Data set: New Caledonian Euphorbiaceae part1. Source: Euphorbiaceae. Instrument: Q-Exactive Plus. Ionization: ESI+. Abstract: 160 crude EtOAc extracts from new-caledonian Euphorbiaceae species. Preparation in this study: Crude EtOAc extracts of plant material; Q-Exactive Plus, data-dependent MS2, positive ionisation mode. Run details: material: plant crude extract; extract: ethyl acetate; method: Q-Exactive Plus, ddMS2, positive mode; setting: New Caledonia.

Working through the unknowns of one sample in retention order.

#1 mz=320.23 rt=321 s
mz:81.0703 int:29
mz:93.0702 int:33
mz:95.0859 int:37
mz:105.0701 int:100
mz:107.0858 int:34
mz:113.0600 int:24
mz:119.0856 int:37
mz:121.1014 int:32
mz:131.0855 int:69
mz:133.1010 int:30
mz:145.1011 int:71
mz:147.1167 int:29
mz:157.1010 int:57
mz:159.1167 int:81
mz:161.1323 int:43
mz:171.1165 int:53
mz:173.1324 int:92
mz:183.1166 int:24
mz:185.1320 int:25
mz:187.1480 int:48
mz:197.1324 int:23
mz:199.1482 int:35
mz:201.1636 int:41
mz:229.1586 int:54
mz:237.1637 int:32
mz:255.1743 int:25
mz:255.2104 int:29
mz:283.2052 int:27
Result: Best ion formula, uncertain: C20H31O3+. The selected precursor is its M+1 isotope peak. Estimated probability 0.89.

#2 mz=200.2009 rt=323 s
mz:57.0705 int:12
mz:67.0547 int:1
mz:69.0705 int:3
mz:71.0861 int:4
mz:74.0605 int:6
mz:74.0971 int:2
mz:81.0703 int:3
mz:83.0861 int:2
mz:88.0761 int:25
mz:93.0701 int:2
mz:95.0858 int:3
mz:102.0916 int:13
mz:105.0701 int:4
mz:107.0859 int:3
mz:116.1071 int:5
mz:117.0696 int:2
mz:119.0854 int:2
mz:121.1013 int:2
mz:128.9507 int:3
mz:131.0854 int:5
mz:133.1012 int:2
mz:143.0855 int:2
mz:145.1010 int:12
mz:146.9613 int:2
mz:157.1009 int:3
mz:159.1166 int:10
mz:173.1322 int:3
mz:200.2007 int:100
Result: Small ions: 116.1071 C6H14NO+, 102.0916 C5H12NO+, 88.0761 C4H10NO+, 83.0861 C6H11+, 74.0971 C4H12N+, 74.0605 C3H8NO+, 71.0861 C5H11+, 69.0705 C5H9+. No formula scored well. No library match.

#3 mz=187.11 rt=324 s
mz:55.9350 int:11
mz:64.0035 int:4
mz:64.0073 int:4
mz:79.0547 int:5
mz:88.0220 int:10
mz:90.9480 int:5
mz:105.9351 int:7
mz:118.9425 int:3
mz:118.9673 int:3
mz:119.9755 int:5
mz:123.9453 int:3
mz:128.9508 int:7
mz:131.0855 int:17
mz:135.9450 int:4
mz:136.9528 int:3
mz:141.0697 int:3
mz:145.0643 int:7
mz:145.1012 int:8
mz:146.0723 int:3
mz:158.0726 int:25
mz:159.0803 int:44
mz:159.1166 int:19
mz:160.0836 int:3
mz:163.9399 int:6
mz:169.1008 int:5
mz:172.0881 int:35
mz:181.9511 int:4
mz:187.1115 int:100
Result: Small ions: 169.1008 C13H13+, 141.0697 C11H9+, 131.0855 C10H11+, 79.0547 C6H7+. No formula scored well. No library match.

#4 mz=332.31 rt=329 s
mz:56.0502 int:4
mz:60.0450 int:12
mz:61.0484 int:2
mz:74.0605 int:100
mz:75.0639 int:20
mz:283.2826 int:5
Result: Small ions: 74.0605 C3H8NO+, 60.0450 C2H6NO+. No formula scored well. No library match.

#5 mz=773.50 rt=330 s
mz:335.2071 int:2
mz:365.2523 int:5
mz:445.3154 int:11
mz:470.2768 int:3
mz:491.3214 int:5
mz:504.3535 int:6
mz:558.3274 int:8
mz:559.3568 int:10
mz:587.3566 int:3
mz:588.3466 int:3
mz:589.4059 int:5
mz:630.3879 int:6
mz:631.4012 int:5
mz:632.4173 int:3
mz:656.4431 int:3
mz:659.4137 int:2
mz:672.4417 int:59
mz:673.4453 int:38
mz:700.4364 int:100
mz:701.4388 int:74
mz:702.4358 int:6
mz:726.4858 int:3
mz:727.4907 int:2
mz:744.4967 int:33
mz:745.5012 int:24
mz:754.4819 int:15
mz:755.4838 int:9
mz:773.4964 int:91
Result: [M+Na]+ of C38H67N7O8; a weak lead is Comptonellin A, C=CC(C)CC1NC(=O)C(CC(C)C)N(C)C(=O)C(C)N(C)C(=O)C(C(C)CC)NC(=O)C(C(O)C(C)C)NC(=O)C(C)N(C)C(=O)C(C)N(C)C1=O or something close to it. The selected precursor is its M+1 isotope peak. Estimated probability 0.68.

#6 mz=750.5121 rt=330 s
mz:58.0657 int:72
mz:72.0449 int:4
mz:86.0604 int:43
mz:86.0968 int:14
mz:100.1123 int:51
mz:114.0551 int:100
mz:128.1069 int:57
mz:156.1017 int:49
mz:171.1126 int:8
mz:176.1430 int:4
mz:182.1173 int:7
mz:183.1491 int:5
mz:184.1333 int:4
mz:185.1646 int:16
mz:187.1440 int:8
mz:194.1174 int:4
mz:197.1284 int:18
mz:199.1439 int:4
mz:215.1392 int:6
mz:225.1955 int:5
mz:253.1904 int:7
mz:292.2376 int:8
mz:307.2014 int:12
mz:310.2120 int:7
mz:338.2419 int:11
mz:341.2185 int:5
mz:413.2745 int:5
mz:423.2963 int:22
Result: Small ions: 171.1126 C8H15N2O2+, 156.1017 C8H14NO2+, 128.1069 C7H14NO+, 114.0551 C5H8NO2+, 100.1123 C6H14N+, 86.0968 C5H12N+, 86.0604 C4H8NO+, 58.0657 C3H8N+. No formula scored well. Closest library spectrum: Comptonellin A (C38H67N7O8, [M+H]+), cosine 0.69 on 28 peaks; too weak to name it.

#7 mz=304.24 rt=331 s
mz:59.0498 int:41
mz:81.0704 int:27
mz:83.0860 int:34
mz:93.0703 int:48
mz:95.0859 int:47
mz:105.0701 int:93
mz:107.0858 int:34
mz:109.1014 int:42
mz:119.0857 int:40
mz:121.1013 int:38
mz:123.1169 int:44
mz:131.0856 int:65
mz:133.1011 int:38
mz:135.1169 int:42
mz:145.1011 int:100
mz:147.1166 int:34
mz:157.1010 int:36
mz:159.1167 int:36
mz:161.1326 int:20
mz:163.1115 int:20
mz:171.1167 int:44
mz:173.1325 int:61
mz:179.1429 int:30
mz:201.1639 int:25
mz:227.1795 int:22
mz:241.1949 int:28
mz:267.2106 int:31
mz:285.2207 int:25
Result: Small ions: 173.1325 C13H17+, 171.1167 C13H15+, 163.1115 C11H15O+, 161.1326 C12H17+, 157.1010 C12H13+, 147.1166 C11H15+, 135.1169 C10H15+, 131.0856 C10H11+, 123.1169 C9H15+, 119.0857 C9H11+, 109.1014 C8H13+, 107.0858 C8H11+, 105.0701 C8H9+, 95.0859 C7H11+, 93.0703 C7H9+, 83.0860 C6H11+, 81.0704 C6H9+. No formula scored well. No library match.

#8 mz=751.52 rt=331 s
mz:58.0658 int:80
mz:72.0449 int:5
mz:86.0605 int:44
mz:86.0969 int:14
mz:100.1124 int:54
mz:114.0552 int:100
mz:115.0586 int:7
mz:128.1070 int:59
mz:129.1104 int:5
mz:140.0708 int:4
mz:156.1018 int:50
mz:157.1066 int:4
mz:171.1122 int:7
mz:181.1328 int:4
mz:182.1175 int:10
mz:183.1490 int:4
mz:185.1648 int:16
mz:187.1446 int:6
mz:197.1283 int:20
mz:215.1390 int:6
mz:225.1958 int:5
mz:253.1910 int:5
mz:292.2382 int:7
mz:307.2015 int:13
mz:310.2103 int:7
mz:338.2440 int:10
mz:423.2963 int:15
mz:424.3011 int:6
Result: Small ions: 156.1018 C8H14NO2+, 128.1070 C7H14NO+, 114.0552 C5H8NO2+, 100.1124 C6H14N+, 86.0969 C5H12N+, 86.0605 C4H8NO+, 72.0449 C3H6NO+. No formula scored well. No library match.

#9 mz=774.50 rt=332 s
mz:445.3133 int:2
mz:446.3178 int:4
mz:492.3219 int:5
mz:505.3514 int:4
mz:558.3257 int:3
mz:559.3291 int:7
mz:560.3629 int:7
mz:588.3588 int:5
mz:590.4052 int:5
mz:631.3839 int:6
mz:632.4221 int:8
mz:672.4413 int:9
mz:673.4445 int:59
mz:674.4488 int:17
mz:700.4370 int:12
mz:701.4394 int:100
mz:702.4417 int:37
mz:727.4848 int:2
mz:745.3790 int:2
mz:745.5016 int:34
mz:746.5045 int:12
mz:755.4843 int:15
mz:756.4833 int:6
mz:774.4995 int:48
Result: Best ion formula, uncertain: C38H67N7NaO8+. The selected precursor is its M+2 isotope peak.

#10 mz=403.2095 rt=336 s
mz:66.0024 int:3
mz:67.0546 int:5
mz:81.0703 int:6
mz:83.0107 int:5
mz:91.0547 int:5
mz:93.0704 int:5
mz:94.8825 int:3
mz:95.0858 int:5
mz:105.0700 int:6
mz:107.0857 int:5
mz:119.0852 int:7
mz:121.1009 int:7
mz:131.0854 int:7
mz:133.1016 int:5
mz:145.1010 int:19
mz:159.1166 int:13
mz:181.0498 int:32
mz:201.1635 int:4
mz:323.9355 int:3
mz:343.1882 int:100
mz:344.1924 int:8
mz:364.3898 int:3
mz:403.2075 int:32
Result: Small ions: 131.0854 C10H11+, 119.0852 C9H11+, 107.0857 C8H11+, 105.0700 C8H9+, 93.0704 C7H9+, 91.0547 C7H7+, 81.0703 C6H9+. No formula scored well. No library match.

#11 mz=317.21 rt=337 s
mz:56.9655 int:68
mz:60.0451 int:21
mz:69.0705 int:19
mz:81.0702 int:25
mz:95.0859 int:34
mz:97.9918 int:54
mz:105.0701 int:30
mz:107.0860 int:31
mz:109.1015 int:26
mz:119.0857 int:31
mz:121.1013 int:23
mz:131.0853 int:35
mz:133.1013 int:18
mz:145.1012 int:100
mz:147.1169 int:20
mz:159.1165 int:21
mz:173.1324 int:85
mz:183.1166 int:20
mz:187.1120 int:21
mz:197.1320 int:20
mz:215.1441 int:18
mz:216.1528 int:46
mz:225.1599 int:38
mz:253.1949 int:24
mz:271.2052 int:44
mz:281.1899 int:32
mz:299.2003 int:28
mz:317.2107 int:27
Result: Small ions: 173.1324 C13H17+, 147.1169 C11H15+, 131.0853 C10H11+, 119.0857 C9H11+, 109.1015 C8H13+, 107.0860 C8H11+, 105.0701 C8H9+, 95.0859 C7H11+, 81.0702 C6H9+, 69.0705 C5H9+. No formula scored well. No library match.

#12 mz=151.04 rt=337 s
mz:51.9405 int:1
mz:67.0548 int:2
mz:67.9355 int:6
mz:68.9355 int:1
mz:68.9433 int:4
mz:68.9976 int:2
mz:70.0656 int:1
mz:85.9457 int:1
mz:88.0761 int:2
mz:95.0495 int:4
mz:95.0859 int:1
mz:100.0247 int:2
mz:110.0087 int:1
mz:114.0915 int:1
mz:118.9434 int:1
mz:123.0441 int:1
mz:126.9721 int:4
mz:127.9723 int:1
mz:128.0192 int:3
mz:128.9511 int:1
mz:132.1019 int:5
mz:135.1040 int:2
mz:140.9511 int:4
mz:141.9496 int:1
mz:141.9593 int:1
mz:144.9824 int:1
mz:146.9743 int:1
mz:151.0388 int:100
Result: Small ions: 123.0441 C7H7O2+, 95.0495 C6H7O+, 88.0761 C4H10NO+. No formula scored well. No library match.

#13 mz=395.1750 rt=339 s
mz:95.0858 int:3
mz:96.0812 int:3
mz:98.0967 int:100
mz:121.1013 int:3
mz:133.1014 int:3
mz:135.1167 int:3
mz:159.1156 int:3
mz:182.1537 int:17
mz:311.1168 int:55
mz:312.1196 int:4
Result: Small ions: 98.0967 C6H12N+. No formula scored well. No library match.

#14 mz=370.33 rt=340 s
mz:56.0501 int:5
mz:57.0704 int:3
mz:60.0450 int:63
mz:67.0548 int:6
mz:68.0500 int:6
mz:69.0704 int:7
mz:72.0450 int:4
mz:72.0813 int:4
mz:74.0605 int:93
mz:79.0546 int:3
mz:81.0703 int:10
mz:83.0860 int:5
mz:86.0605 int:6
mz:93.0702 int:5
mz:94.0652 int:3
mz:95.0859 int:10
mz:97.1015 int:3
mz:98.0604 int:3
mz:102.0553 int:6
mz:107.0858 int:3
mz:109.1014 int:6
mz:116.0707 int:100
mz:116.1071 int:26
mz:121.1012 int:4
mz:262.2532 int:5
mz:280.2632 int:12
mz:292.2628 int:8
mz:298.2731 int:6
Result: Small ions: 116.1071 C6H14NO+, 116.0707 C5H10NO2+, 109.1014 C8H13+, 102.0553 C4H8NO2+, 95.0859 C7H11+, 86.0605 C4H8NO+, 83.0860 C6H11+, 81.0703 C6H9+, 74.0605 C3H8NO+, 69.0704 C5H9+, 68.0500 C4H6N+, 67.0548 C5H7+, 60.0450 C2H6NO+, 56.0501 C3H6N+. No formula scored well. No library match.

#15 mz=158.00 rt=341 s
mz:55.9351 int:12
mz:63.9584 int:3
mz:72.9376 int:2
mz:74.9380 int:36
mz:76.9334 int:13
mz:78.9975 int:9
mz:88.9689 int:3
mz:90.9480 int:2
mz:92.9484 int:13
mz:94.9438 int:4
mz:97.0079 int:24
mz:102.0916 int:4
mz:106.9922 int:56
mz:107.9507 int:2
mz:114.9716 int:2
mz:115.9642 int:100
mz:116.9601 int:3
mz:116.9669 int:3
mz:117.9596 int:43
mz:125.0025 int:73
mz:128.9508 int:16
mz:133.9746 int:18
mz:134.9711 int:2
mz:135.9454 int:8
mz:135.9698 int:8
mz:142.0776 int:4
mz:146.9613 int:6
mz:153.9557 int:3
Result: Likely inorganic or metal-containing ion. This scan alone may not settle the call. Estimated probability 0.78.

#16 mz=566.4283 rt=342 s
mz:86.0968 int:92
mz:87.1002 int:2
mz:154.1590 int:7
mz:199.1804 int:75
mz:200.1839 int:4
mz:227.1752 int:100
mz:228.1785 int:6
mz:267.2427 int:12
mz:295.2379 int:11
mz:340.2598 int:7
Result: Small ions: 154.1590 C10H20N+, 86.0968 C5H12N+. Commonly read as 86.0968 (leucine or isoleucine immonium), though other structures fit. No formula scored well. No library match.

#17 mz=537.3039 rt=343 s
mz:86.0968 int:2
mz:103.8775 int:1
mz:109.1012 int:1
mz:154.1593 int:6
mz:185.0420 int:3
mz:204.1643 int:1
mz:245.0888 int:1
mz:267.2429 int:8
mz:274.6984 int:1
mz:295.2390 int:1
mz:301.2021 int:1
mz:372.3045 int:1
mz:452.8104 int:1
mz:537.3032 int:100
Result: Small ions: 154.1593 C10H20N+, 109.1012 C8H13+, 86.0968 C5H12N+. Commonly read as 86.0968 (leucine or isoleucine immonium), though other structures fit. No formula scored well. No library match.

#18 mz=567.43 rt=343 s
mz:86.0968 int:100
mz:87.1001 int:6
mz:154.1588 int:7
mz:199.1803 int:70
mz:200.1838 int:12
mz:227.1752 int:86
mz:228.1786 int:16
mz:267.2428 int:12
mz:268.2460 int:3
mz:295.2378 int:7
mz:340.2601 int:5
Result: Ion C30H56N5O5+, likely [M+H]+ of C30H55N5O5; structure open. The selected precursor is its M+1 isotope peak. Estimated probability 0.86.

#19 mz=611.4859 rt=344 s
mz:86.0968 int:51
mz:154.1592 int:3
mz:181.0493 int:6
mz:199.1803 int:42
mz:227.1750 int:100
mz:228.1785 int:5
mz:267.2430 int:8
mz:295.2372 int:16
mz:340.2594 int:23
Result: Small ions: 86.0968 C5H12N+. Commonly read as 86.0968 (leucine or isoleucine immonium), though other structures fit. No formula scored well. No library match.
